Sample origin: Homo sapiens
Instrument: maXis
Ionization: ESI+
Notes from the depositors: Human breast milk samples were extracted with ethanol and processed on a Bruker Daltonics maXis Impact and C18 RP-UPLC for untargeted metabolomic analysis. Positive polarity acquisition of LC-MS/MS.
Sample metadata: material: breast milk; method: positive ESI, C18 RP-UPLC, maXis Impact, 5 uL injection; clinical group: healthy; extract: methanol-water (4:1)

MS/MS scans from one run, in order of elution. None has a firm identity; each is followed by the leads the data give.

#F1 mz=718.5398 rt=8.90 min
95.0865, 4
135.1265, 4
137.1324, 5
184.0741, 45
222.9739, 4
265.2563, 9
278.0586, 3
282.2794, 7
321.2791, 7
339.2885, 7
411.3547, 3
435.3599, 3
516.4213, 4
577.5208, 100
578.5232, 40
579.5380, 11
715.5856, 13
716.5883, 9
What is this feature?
The ion is C39H77NO8P+. A better scan would help confirm this.
Fragment ions: 137.1324 C10H17+ | 184.0741 C5H15NO4P+ | 282.2794 C18H36NO+ | 321.2791 C21H37O2+ | 339.2885 C21H39O3+ | 577.5208 C37H69O4+

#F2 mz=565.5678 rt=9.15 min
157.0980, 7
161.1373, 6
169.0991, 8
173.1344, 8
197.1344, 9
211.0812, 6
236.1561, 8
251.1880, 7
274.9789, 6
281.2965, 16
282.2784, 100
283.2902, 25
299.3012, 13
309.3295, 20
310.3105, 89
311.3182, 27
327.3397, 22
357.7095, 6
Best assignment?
Tentative composition C36H73N2O2+.
Fragment ions: 157.0980 C7H13N2O2+ | 281.2965 C18H37N2+ | 282.2784 C18H36NO+ | 310.3105 C20H40NO+
Candidates for C36H72N2O2 [M+H]+, with the chance of each: N-[2-(hexadecanoylamino)ethyl]octadecanamide, CCCCCCCCCCCCCCCCCC(=O)NCCNC(=O)CCCCCCCCCCCCCCC, p=0.22 | N-[4-(hexadecanoylamino)butyl]hexadecanamide, CCCCCCCCCCCCCCCC(=O)NCCCCNC(=O)CCCCCCCCCCCCCCC, p=0.06 | other, p=0.72

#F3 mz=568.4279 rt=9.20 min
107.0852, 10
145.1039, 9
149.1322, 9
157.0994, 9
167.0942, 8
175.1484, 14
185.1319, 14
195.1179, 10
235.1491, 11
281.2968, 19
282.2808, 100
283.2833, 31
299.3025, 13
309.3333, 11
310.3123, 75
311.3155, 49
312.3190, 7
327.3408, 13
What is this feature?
Fragments with one fitting formula: 149.1322 C11H17+, 107.0852 C8H11+.

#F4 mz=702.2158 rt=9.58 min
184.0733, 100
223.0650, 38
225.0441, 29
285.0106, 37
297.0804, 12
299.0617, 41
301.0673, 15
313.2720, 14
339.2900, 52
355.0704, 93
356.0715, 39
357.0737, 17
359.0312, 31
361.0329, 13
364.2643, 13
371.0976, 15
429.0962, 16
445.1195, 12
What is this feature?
Likely siloxane background ion.

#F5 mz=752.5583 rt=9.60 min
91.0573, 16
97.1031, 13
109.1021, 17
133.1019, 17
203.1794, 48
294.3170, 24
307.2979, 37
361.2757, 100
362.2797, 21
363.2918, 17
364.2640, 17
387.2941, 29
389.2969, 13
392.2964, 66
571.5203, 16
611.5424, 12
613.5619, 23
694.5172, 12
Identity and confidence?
A weak lead: PE O-38:5, C43H78NO7P, [M+H]+.
Fragment ions: 133.1019 C10H13+ | 203.1794 C15H23+ | 294.3170 C20H40N+ | 307.2979 C21H39O+ | 363.2918 C26H37N+• | 364.2640 C25H34NO+ | 387.2941 C28H37N+• | 392.2964 C27H38NO+ | 571.5203 C35H72O3P+ | 611.5424 C41H71O3+ | 694.5172 C40H73NO6P+

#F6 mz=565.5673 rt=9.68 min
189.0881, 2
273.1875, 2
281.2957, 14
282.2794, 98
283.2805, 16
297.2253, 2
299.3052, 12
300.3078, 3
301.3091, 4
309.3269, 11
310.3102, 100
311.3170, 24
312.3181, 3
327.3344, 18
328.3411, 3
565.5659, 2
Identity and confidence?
Likely N-[2-(hexadecanoylamino)ethyl]octadecanamide, CCCCCCCCCCCCCCCCCC(=O)NCCNC(=O)CCCCCCCCCCCCCCC or a close isomer (C36H72N2O2, [M+H]+).
Fragment ions: 281.2957 C18H37N2+ | 282.2794 C18H36NO+ | 299.3052 C18H39N2O+ | 309.3269 C20H41N2+ | 310.3102 C20H40NO+ | 565.5659 precursor
Candidates for C36H72N2O2 [M+H]+, with the chance of each: N-[2-(hexadecanoylamino)ethyl]octadecanamide, CCCCCCCCCCCCCCCCCC(=O)NCCNC(=O)CCCCCCCCCCCCCCC, p=0.73 | other, p=0.27

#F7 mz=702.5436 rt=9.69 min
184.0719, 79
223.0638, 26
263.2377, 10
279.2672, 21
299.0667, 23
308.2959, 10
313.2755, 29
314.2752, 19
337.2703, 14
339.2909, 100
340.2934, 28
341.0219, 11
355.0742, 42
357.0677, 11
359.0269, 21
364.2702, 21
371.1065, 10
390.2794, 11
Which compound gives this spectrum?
Tentative composition C39H77NO7P+.

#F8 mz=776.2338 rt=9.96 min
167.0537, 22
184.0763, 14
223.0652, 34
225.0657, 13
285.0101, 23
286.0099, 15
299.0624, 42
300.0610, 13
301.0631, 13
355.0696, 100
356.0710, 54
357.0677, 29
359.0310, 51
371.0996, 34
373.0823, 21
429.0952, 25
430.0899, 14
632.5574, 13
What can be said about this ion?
Likely siloxane background ion.

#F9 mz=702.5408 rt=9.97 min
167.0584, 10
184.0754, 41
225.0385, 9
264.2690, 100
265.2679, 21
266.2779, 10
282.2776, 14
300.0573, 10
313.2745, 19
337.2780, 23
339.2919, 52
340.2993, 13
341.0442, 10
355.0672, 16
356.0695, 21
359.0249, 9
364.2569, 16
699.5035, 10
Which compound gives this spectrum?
Tentative composition C39H77NO7P+.
Fragment ions: 184.0754 C12H10NO+ | 264.2690 C18H34N+ | 282.2776 C18H36NO+ | 313.2745 C19H37O3+ | 337.2780 C24H35N+• | 339.2919 C24H37N+• | 340.2993 C24H38N+

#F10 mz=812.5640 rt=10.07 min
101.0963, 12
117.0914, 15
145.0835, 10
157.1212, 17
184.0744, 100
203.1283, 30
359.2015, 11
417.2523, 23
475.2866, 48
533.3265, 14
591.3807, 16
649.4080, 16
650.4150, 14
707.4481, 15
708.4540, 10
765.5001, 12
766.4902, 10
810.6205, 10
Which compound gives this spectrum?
Fragments with one fitting formula: 117.0914 C6H13O2+, 101.0963 C6H13O+.

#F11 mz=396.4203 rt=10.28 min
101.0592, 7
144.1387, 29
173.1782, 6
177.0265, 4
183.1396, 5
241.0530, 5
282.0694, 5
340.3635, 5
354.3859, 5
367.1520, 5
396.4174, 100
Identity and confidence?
Tentative composition C26H54NO+.
Fragment ions: 144.1387 C8H18NO+ | 396.4174 precursor
Candidates, with the chance of each: 4-butyl-4-octadecylmorpholin-4-ium, CCCCCCCCCCCCCCCCCC[N+]1(CCCC)CCOCC1 as [M]+, p=0.22 | N-octadecyloctanamide, CCCCCCCCCCCCCCCCCCNC(=O)CCCCCCC as [M+H]+, p=0.09 | N-butyldocosanamide, CCCCCCCCCCCCCCCCCCCCCC(=O)NCCCC as [M+H]+, p=0.06 | other, p=0.63

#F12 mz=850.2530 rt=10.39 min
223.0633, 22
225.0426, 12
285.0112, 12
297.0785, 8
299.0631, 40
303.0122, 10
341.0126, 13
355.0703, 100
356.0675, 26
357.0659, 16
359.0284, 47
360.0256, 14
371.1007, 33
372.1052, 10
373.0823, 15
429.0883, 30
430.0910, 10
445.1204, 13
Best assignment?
Likely siloxane background ion.

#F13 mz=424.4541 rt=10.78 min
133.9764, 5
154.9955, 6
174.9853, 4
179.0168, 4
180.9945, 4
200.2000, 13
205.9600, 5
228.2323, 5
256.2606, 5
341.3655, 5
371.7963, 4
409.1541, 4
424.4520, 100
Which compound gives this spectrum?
The ion is C28H58NO+. A better scan would help confirm this.

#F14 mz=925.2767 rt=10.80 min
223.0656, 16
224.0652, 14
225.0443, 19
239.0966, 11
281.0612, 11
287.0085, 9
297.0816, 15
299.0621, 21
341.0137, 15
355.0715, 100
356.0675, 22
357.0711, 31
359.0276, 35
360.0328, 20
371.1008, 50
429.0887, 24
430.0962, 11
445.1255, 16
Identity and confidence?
Likely siloxane background ion.

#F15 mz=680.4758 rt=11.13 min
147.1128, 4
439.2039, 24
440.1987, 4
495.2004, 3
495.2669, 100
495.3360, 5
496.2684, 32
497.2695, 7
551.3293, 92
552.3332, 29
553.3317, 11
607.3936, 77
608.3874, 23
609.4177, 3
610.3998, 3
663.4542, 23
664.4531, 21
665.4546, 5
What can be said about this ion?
Tentative composition C42H67NO4P+. Likely class: Organic phosphoric acids and derivatives.
Fragment ions: 439.2039 C26H32O4P+ | 495.2669 C30H40O4P+ | 551.3293 C34H48O4P+ | 607.3936 C38H56O4P+ | 608.3874 C37H55NO4P+ | 663.4542 C42H64O4P+

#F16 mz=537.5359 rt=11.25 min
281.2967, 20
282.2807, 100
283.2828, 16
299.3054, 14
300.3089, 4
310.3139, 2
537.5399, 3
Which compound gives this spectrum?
The ion is C34H69N2O2+. A better scan would help confirm this.

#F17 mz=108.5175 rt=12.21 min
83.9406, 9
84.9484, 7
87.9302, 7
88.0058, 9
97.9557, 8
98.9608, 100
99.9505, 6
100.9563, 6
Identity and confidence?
Likely inorganic or metal-containing ion. A better scan would help confirm this.

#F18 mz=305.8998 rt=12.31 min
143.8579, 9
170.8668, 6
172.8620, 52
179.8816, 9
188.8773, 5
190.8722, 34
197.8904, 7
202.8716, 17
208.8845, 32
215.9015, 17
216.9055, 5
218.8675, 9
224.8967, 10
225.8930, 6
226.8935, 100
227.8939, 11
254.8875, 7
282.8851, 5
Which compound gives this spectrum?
Likely inorganic or metal-containing ion.

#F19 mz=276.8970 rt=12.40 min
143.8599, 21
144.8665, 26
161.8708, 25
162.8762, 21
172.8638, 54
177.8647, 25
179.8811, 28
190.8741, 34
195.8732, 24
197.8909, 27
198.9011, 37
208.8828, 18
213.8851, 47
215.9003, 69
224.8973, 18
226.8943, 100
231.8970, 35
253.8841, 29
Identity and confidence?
Likely inorganic or metal-containing ion.
